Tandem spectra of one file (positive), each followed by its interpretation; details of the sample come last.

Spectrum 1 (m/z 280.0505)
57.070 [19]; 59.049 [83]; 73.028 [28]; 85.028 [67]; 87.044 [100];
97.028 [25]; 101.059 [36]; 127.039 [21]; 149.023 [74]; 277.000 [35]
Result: By mass alone: 73.028 C3H5O2+, 59.049 C3H7O+, 57.070 C4H9+. Elutes at 463 s.

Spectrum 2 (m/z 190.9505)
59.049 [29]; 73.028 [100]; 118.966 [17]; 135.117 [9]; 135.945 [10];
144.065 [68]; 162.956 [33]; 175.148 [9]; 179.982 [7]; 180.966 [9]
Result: Neutral losses: CO to 162.956. Elutes at 464 s.

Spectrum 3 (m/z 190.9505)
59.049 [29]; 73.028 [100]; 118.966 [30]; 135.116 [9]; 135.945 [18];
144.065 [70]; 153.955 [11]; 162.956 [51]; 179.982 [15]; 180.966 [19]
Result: Neutral losses: CO to 162.956. Elutes at 464 s.

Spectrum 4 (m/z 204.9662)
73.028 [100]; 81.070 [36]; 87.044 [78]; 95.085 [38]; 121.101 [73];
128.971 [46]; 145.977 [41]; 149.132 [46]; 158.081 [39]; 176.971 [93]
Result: Neutral losses: CO to 176.971. Elutes at 465 s.

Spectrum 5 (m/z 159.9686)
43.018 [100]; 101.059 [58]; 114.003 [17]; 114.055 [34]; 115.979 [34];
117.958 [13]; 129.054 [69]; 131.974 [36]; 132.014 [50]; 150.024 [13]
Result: Reads as iron adduct ion (FeC3H6NO3+). Confidence 0.97. Elutes at 465 s.

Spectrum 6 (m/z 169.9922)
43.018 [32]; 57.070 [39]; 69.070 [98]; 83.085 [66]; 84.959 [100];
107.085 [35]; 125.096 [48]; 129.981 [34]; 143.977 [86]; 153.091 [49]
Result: By mass alone: 43.018 C2H3O+. Elutes at 465 s.

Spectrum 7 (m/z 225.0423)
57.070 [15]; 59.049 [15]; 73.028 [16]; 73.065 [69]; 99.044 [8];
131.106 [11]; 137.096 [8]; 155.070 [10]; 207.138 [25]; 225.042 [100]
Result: By mass alone: 99.044 C5H7O2+, 73.065 C4H9O+, 73.028 C3H5O2+, 59.049 C3H7O+, 57.070 C4H9+. Elutes at 465 s.

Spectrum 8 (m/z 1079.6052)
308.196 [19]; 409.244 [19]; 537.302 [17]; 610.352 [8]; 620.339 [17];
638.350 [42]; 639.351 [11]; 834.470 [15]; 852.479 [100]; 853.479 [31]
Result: Tentatively CCC(C)C(NC(=O)C(N)CC(N)=O)C(=O)N1CCCC1C(=O)N1CCCC1C(=O)NC(CC(C)C)C(=O)NC(C(=O)NC(CCC(N)=O)C(=O)NC(C(=O)N1CCCC1C(=O)NC(C(=O)O)C(C)C)C(C)O)C(C)O or a related isomer (C49H82N12O15, [M+H]+). Class: Polypeptides. Confidence 0.50. Elutes at 466 s.
Peaks: 852.479 C39H66N9O12+ | 610.352 C27H52N3O12+ | 308.196 C16H26N3O3+
Possible structures for C49H82N12O15 [M+H]+ (probability): 0.23 CCC(C)C(NC(=O)C(N)CC(N)=O)C(=O)N1CCCC1C(=O)N1CCCC1C(=O)NC(CC(C)C)C(=O)NC(C(=O)NC(CCC(N)=O)C(=O)NC(C(=O)N1CCCC1C(=O)NC(C(=O)O)C(C)C)C(C)O)C(C)O | 0.77 something else

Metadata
Organism: Archangium primigenium
Acquired on: Orbitrap Fusion
Method: Orbitrap Fusion
Study: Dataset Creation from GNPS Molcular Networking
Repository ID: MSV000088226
